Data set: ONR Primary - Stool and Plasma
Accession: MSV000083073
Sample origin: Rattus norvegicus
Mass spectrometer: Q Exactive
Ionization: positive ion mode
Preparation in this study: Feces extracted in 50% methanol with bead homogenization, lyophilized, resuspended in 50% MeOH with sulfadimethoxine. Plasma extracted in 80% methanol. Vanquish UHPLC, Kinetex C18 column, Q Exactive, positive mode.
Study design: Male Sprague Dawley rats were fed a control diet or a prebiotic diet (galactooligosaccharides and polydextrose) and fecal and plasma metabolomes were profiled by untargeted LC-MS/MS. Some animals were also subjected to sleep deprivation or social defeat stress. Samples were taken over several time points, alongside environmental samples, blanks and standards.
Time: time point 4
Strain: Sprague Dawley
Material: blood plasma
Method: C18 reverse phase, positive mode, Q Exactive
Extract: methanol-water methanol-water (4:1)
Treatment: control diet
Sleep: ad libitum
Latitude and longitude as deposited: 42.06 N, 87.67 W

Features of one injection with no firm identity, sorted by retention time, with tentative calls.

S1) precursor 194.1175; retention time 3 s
- Dominant, above 60% of base peak: 194.1176 [C11H16NO2+ (precursor)]
- Major, 25-60%: 135.0441 [C8H7O2+ (C3H9N lost)]
- Minor, 5-25%: 58.0659 [C3H8N+]
- Trace, below 5%: 136.0477, 107.0497
Annotation: [M]+ of C11H16NO2; best candidate, uncertain: (4-carboxyphenyl)methyl-trimethylazanium, C[N+](C)(C)Cc1ccc(C(=O)O)cc1. (p = 0.58).
Candidates for C11H16NO2 [M]+, with the chance of each: 0.58 (4-carboxyphenyl)methyl-trimethylazanium, C[N+](C)(C)Cc1ccc(C(=O)O)cc1; 0.06 (3-carboxyphenyl)methyl-trimethylazanium, C[N+](C)(C)Cc1cccc(C(=O)O)c1; 0.36 none of these

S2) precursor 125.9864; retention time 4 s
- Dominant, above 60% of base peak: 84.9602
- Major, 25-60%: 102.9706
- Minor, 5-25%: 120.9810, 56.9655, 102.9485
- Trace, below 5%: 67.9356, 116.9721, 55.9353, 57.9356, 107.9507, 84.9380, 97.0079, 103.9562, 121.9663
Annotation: Likely inorganic or metal-containing ion. (p = 0.80)

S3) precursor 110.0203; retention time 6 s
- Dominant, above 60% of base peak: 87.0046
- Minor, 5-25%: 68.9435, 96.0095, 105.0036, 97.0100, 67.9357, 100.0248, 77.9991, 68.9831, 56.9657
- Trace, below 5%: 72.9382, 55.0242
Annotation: Likely magnesium adduct ion: MgC2H4N3O+. This scan alone may not settle the call. (p = 0.90)

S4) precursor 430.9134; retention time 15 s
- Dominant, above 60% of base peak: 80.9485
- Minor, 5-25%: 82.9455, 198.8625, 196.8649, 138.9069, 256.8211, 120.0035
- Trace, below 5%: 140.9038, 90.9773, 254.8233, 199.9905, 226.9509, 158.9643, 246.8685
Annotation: Likely inorganic or metal-containing ion. (p = 0.80)

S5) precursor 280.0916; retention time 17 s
- Dominant, above 60% of base peak: 221.0184 [C5H11NaO6P+ (C3H9N lost)], 104.1074 [C5H14NO+ choline]
- Major, 25-60%: 280.0916 [C8H20NNaO6P+ (precursor)]
- Minor, 5-25%: 86.0970 [C5H12N+], 164.9202, 148.0481, 164.0294, 164.9306, 96.9222, 162.0504, 104.9926, 120.0035
- Trace, below 5%: 140.0682 [C5H11NNaO2+], 222.0217
Annotation: Likely Glycero-3-phosphocholine, C[N+](C)(C)CCOP(=O)([O-])OCC(O)CO (C8H20NO6P, [M+Na]+). (p = 0.86).
Candidates for C8H20NO6P [M+Na]+, with the chance of each: 0.86 Glycero-3-phosphocholine, C[N+](C)(C)CCOP(=O)([O-])OCC(O)CO; 0.03 beta-glycerylphosphocholine, C[N+](C)(C)CCOP(=O)([O-])OC(CO)CO; 0.11 none of these

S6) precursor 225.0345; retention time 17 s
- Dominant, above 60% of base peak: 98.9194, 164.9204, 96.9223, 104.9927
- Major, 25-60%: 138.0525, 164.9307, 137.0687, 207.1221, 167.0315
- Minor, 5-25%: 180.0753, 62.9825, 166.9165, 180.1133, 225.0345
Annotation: Likely inorganic or metal-containing ion. This scan alone may not settle the call. (p = 0.78)

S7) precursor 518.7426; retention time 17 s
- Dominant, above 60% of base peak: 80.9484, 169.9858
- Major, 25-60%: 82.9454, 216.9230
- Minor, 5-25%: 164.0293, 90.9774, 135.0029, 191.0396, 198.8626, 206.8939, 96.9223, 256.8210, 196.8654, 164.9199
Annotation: Likely inorganic or metal-containing ion. (p = 0.80)

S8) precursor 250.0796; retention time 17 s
- Dominant, above 60% of base peak: 134.0325 [C4H5N3NaO+]
- Minor, 5-25%: 135.0029, 250.0796 [C9H13N3NaO4+ (precursor)]
- Trace, below 5%: 135.0365, 191.0402, 80.9486, 191.0769, 118.0862
Annotation: [M+Na]+ of C9H13N3O4; a weak lead is Deoxycytidine, N=c1ccn(C2CC(O)C(CO)O2)c(O)n1 or something close to it. (p = 0.56).
Candidates for C9H13N3O4 [M+Na]+, with the chance of each: 0.49 Deoxycytidine, N=c1ccn(C2CC(O)C(CO)O2)c(O)n1; 0.51 none of these

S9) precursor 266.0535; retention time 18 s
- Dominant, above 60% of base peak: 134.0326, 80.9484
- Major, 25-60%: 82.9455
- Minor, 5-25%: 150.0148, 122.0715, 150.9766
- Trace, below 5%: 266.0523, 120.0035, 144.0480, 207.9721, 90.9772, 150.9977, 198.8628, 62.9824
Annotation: Best ion formula, uncertain: C9H13KN3O4+. This scan alone may not settle the call.

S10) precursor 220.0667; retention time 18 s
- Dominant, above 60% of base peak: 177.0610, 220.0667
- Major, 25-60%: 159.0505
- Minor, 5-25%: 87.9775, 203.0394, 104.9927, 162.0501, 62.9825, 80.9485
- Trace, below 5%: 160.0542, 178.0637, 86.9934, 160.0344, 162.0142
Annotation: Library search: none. No confident formula. Precursor loses NH3 to 203.0394, HNCO to 177.0610.

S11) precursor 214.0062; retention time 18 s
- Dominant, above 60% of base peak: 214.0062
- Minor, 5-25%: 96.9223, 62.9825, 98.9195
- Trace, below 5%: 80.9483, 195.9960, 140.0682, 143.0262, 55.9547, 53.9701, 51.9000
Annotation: Likely inorganic or metal-containing ion. (p = 0.80)

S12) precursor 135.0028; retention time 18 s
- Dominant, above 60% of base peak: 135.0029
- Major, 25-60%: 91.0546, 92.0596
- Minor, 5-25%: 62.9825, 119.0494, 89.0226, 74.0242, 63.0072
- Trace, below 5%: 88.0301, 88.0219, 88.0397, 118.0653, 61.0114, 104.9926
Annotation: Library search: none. No confident formula.

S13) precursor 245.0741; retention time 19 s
- Dominant, above 60% of base peak: 245.0744 [C7H14N2NaO6+ (precursor)]
- Minor, 5-25%: 203.0526 [C6H12NaO6+ (CH2N2 lost)], 186.9122, 204.9227, 143.0318 [C4H8NaO4+], 204.0555
- Trace, below 5%: 80.9485, 70.0658 [C4H8N+], 125.0322 [C3H6N2NaO2+], 112.0509, 126.0527 [C4H9NNaO2+], 158.0808 [C7H12NO3+ (H2NNaO3 lost)], 128.0710 [C6H10NO2+], 84.0814 [C5H10N+]
Annotation: C7H14N2NaO6+; most likely C7H14N2O6 as [M+Na]+. No structure assigned. (p = 0.82).
Candidates for C7H14N2O6 [M+Na]+, with the chance of each: 0.08 Antibiotic SF 1933, NC(=O)NC(C=O)C(O)C(O)C(O)CO; 0.04 [(2S,3R,4R,5R)-2,3,4,5,6-pentahydroxyhexylidene]urea, NC(=O)N=CC(O)C(O)C(O)C(O)CO; 0.88 none of these

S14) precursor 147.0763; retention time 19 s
- Dominant, above 60% of base peak: 84.0814, 84.0450 [C4H6NO+ (CH5NO2 lost)], 130.0500 [C5H8NO3+ (NH3 lost)]
- Major, 25-60%: 130.0864
- Minor, 5-25%: 120.0116, 74.0066, 87.0446 [C4H7O2+ (CH4N2O lost)], 102.0554 [C4H8NO2+ (CH3NO lost)], 119.0493, 86.0606 [C4H8NO+ (CH3NO2 lost)], 102.0013
- Trace, below 5%: 101.0714 [C4H9N2O+ (CH2O2 lost)], 101.0172, 147.0766 [C5H11N2O3+ (precursor)]
Annotation: Composition C5H11N2O3+; not identified further. Class: Carboxylic acids and derivatives. (p = 1.00)

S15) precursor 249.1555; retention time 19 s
- Dominant, above 60% of base peak: 134.0326
- Minor, 5-25%: 118.0864 [C5H12NO2+], 191.0405, 191.0766
- Trace, below 5%: 132.9872, 85.0289, 80.9485
Annotation: Best ion formula, uncertain: C9H21N4O4+. Another ion of the same compound would help confirm this. (p = 0.69)
